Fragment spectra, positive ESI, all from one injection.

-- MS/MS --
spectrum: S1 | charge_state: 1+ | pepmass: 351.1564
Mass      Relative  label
124.076   8         C7H10NO+
138.091   9         C8H12NO+
232.096   7         C13H14NO3+
246.113   8         C14H16NO3+
274.107   11        C15H16NO4+
288.123   7         C16H18NO4+
290.101   9
291.135   12        C15H19N2O4+
301.120   7         C16H17N2O4+
306.133   8         C16H20NO5+
319.129   25        C16H19N2O5+
320.112   11
333.109   8
333.148   17
334.128   16        C17H20NO6+
334.163   8
335.124   8         C16H19N2O6+
335.161   8
349.140   26
349.177   33
349.218   11
351.156   100       C17H23N2O6+ (precursor)
Result: Tentative composition C17H23N2O6+. Confidence 0.88. Eluted at 229 s.

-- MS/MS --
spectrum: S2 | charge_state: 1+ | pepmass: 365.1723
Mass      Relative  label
120.081   9         C8H10N+
124.076   5         C7H10NO+
136.076   8         C8H10NO+
140.107   5         C8H14NO+
194.118   7         C11H16NO2+
196.097   7         C10H14NO3+
289.120   6         C15H17N2O4+
304.116   7
305.114   6         C15H17N2O5+
320.112   5
333.110   9
333.145   23        C17H21N2O5+
335.125   10        C16H19N2O6+
346.130   7
347.128   10
347.163   7         C18H23N2O5+
348.107   9
348.143   8
349.142   12        C17H21N2O6+
363.156   9
363.194   8
365.172   100       C18H25N2O6+ (precursor)
Result: Tentative composition C18H25N2O6+. Confidence 0.86. Eluted at 223 s.

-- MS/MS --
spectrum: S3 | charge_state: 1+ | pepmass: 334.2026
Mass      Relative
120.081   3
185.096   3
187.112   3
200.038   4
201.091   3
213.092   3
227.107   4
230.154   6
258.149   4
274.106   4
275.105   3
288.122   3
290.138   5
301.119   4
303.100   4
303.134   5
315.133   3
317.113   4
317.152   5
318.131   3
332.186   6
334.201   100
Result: Tentative composition C19H28NO4+. Eluted at 225 s.

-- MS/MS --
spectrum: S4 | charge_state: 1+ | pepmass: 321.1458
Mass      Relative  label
173.096   6         C12H13O+
189.091   6         C12H13O2+
201.091   6         C13H13O2+
217.086   7         C13H13O3+
232.097   6         C13H14NO3+
244.096   7         C14H14NO3+
246.112   6         C14H16NO3+
261.124   9         C14H17N2O3+
262.106   9
276.123   9         C15H18NO4+
289.119   20        C15H17N2O4+
290.101   7         C15H16NO5+
291.134   8         C15H19N2O4+
303.135   12        C16H19N2O4+
304.117   13        C16H18NO5+
304.155   6
305.116   9         C15H17N2O5+
305.150   14
319.131   12
319.165   24
319.210   29
321.145   100       C16H21N2O5+ (precursor)
Result: Tentative composition C16H21N2O5+. Confidence 0.51. Eluted at 219 s.

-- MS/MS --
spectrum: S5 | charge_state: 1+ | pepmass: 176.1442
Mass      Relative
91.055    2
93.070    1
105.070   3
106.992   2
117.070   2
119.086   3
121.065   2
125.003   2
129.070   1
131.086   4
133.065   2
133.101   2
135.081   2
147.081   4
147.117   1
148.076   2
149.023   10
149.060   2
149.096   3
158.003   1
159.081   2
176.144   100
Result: Mass differences fit C2H7N to 131.086, C3H9N to 117.070. Fragments with one fitting formula: 147.117 C11H15+, 133.101 C10H13+, 131.086 C10H11+, 119.086 C9H11+, 117.070 C9H9+, 105.070 C8H9+, 93.070 C7H9+, 91.055 C7H7+. Eluted at 226 s.

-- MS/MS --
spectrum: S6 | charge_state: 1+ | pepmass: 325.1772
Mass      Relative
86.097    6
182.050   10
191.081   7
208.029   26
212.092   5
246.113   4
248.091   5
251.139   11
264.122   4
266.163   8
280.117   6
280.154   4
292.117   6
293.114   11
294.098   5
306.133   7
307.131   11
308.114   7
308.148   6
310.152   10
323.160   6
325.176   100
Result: Reads as calcium adduct ion (CaC13H30N2O3Na+). Confidence 0.65. Eluted at 228 s.

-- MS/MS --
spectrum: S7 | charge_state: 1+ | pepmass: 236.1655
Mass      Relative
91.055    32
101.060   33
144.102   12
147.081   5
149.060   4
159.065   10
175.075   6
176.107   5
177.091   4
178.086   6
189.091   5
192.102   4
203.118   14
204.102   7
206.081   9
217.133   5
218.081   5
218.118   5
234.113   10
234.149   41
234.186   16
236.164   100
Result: C14H22NO2+; most likely C14H21NO2 as [M+H]+. No structure assigned. Eluted at 226 s.

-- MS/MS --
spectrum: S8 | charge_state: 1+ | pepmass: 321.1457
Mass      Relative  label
173.096   6         C12H13O+
201.091   7         C13H13O2+
215.107   6         C14H15O2+
231.101   6         C14H15O3+
232.097   6         C13H14NO3+
260.091   6
261.124   8         C14H17N2O3+
262.107   7         C14H16NO4+
276.122   8
289.119   14        C15H17N2O4+
290.101   7
291.099   8         C14H15N2O5+
291.134   15        C15H19N2O4+
303.135   12        C16H19N2O4+
304.117   13        C16H18NO5+
305.116   6         C15H17N2O5+
305.149   7
306.134   8
319.128   12
319.165   26
319.200   8
321.145   100       C16H21N2O5+ (precursor)
Result: Tentative composition C16H21N2O5+. Confidence 0.51. Eluted at 226 s.

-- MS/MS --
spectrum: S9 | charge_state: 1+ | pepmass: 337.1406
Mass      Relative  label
124.076   10        C7H10NO+
136.076   10        C8H10NO+
179.070   11        C10H11O3+
196.097   15        C10H14NO3+
232.097   10        C13H14NO3+
260.092   13        C14H14NO4+
263.103   12        C13H15N2O4+
277.120   12        C14H17N2O4+
291.136   11
292.117   14        C15H18NO5+
305.114   35        C15H17N2O5+
306.096   13        C15H16NO6+
307.130   17        C15H19N2O5+
318.132   11
319.131   18        C16H19N2O5+
320.113   23        C16H18NO6+
320.147   9
321.147   13
335.123   19
335.161   53
335.203   23
337.139   100       C16H21N2O6+ (precursor)
Result: Tentative composition C16H21N2O6+. Confidence 0.75. Eluted at 221 s.

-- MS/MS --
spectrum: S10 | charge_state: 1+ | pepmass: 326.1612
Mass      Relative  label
88.040    11        C3H6NO2+
161.096   9         C11H13O+
175.112   11        C12H15O+
179.118   11
203.107   13        C13H15O2+
220.133   8         C13H18NO2+
248.128   8         C14H18NO3+
263.175   9
266.139   24        C14H20NO4+
280.118   8         C14H18NO5+
280.154   13        C15H22NO4+
293.114   11
294.097   8
307.131   10
307.165   10
308.112   13
308.149   11        C16H22NO5+
309.147   8
324.144   9
324.180   29
324.216   27
326.159   100       C16H24NO6+ (precursor)
Result: C16H24NO6+; most likely C16H23NO6 as [M+H]+. No structure assigned. Confidence 0.71. Eluted at 223 s.

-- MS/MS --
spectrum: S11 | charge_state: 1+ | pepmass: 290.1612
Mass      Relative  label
72.082    20
101.060   22        C5H9O2+
109.065   21        C7H9O+
111.044   23        C6H7O2+
126.092   20
127.076   41        C7H11O2+
167.107   21        C10H15O2+
169.086   100       C9H13O3+
173.096   23        C12H13O+
185.118   21        C10H17O3+
201.091   22        C13H13O2+
202.087   20        C12H12NO2+
227.128   29        C12H19O4+
229.086   22
230.117   21
231.113   30
245.129   20
246.112   29
259.109   30
274.107   33
288.159   75
288.196   38
Result: Tentative composition C13H24NO6+. This spectrum alone may not be enough to confirm it. Confidence 0.77. Eluted at 231 s.

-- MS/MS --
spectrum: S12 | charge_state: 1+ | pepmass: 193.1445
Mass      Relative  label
57.034    6         C3H5O+
59.050    100       C3H7O+
117.091   5         C6H13O2+
191.081   6
191.154   16
Result: C9H21O4+; most likely C9H20O4 as [M+H]+. No structure assigned. This scan alone may not settle the call. Confidence 0.91. Eluted at 230 s.

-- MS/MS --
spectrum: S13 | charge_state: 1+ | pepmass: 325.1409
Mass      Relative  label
86.097    19        C5H12N+
191.081   50        C10H11N2O2+
208.029   22
210.169   26
220.097   18        C12H14NO3+
248.092   18        C13H14NO4+
264.122   19        C14H18NO4+
274.107   17
279.135   16        C14H19N2O4+
280.118   18        C14H18NO5+
292.116   18
293.114   34        C14H17N2O5+
294.097   22        C14H16NO6+
306.098   16
306.133   23
307.131   43        C15H19N2O5+
308.113   26        C15H18NO6+
323.124   21
323.161   77
323.205   22
323.253   80
325.142   100       C15H21N2O6+ (precursor)
Result: Tentative composition C15H21N2O6+. This scan alone may not settle the call. Confidence 0.90. Eluted at 230 s.
Possible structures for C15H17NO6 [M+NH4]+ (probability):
- COC(=O)C1C(=O)C(C(=O)c2cc(C)no2)C(=O)CC1(C)C 0.11
- CCC1(O)C(=O)OCc2c1cc1n(c2=O)CCC12OCCO2 0.06
- COC(=O)C1=C(O)C(C(=O)c2cc(C)no2)C(=O)CC1(C)C 0.04
- other 0.79

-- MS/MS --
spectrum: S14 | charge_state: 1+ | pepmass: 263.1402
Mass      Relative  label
116.071   1         C5H10NO2+
120.081   1         C8H10N+
146.060   3         C9H8NO+
175.075   1         C11H11O2+
176.107   1         C11H14NO+
202.086   2         C12H12NO2+
203.070   1         C12H11O3+
203.081   1         C11H11N2O2+
203.118   4         C12H15N2O+
204.102   2         C12H14NO2+
206.118   2         C12H16NO2+
217.086   1         C13H13O3+
218.117   1         C13H16NO2+
229.097   2         C13H13N2O2+
231.113   3         C13H15N2O2+
232.097   2         C13H14NO3+
245.129   2         C14H17N2O2+
246.112   4         C14H16NO3+
246.149   1
261.124   5
261.168   2
263.139   100       C14H19N2O3+ (precursor)
Result: Tentative composition C14H19N2O3+. Confidence 0.83. Eluted at 219 s.

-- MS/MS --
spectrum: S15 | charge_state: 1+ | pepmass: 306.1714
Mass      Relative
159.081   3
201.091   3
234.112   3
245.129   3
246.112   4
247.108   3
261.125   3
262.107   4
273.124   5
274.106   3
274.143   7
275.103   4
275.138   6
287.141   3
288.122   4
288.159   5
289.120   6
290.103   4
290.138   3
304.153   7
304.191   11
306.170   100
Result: No annotation. Eluted at 225 s.

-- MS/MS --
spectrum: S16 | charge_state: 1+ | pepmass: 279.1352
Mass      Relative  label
149.024   38        C8H5O3+
203.118   11        C12H15N2O+
204.102   6         C12H14NO2+
206.081   11        C11H12NO3+
218.118   7         C13H16NO2+
219.113   7         C12H15N2O2+
220.097   13        C12H14NO3+
229.097   16        C13H13N2O2+
234.112   10        C13H16NO3+
246.112   10
247.108   43        C13H15N2O3+
247.144   10
248.091   15        C13H14NO4+
248.128   7
251.139   9         C13H19N2O3+
260.128   8
261.124   13        C14H17N2O3+
261.159   6
262.107   15        C14H16NO4+
262.143   11
277.155   21
279.134   100       C14H19N2O4+ (precursor)
Result: C14H19N2O4+; most likely C14H18N2O4 as [M+H]+. No structure assigned. Confidence 0.79. Eluted at 230 s.

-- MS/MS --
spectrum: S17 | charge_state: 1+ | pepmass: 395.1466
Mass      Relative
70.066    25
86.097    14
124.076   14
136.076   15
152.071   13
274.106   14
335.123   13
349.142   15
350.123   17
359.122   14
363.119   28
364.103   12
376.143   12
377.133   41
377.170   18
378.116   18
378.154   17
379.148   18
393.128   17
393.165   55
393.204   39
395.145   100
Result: Mass differences fit CH5N to 364.103, CH4O to 363.119, CH3NO to 350.123, CH2O2 to 349.142. Fragments with one fitting formula: 124.076 C7H10NO+, 86.097 C5H12N+, 70.066 C4H8N+. Eluted at 222 s.

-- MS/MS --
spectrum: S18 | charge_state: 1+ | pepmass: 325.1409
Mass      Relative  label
86.097    17        C5H12N+
124.076   15        C7H10NO+
175.112   14        C12H15O+
203.107   17        C13H15O2+
234.112   19        C13H16NO3+
248.128   13        C14H18NO3+
266.138   19        C14H20NO4+
275.103   22        C14H15N2O4+
280.118   14        C14H18NO5+
280.154   14
291.135   22
292.117   17
293.114   52        C14H17N2O5+
306.097   13
306.133   21
307.131   22        C15H19N2O5+
308.113   23        C15H18NO6+
308.149   33
323.124   15
323.161   71
323.203   24
325.141   100       C15H21N2O6+ (precursor)
Result: Tentative composition C15H21N2O6+. Confidence 0.72. Eluted at 224 s.

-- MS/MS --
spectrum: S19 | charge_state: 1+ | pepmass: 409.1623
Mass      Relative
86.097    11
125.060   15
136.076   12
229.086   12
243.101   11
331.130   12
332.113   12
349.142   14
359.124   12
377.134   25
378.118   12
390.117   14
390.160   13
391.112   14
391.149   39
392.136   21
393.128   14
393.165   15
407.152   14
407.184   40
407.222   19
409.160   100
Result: Mass differences fit NH3 to 392.136, CH5N to 378.118, CH4O to 377.134, C2H4O2 to 349.142. Fragments with one fitting formula: 86.097 C5H12N+. Eluted at 222 s.

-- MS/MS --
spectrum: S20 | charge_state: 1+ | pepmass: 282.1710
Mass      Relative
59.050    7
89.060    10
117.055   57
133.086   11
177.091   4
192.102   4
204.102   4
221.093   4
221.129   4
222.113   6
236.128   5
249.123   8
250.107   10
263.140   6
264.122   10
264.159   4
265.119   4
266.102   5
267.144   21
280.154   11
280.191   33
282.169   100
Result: Tentative composition C15H24NO4+. Eluted at 221 s.

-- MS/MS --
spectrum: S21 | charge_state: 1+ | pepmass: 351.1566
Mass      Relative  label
120.081   7         C8H10N+
150.055   10        C8H8NO2+
182.081   6         C9H12NO3+
189.091   9         C12H13O2+
246.112   7         C14H16NO3+
273.125   6         C15H17N2O3+
274.107   9         C15H16NO4+
290.101   7
291.135   8         C15H19N2O4+
302.102   11        C16H16NO5+
306.133   7         C16H20NO5+
319.129   26        C16H19N2O5+
320.112   9
321.144   7         C16H21N2O5+
332.185   9
333.146   19        C17H21N2O5+
334.127   19        C17H20NO6+
335.162   7
349.141   24
349.176   25
349.215   6
351.155   100       C17H23N2O6+ (precursor)
Result: Tentative composition C17H23N2O6+. Confidence 0.88. Eluted at 223 s.

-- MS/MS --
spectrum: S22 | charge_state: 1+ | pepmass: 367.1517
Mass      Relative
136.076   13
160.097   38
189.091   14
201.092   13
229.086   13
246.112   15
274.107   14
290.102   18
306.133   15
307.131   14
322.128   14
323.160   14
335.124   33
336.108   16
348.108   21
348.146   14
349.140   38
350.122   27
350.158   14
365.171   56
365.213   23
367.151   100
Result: Mass differences fit H2O to 349.140, CH5N to 336.108, CH4O to 335.124, CH3NO to 322.128. Eluted at 229 s.

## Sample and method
Listed for the study as a whole: Synechococcus, environmental samples
Mass spectrometer: Q Exactive HF-X
Preparation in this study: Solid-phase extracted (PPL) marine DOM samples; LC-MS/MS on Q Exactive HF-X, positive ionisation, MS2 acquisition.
Sample metadata: method: positive mode, MS2, Q Exactive HF-X
Study: DOM Interlab-LCMS 2021 - lab 18
Accession: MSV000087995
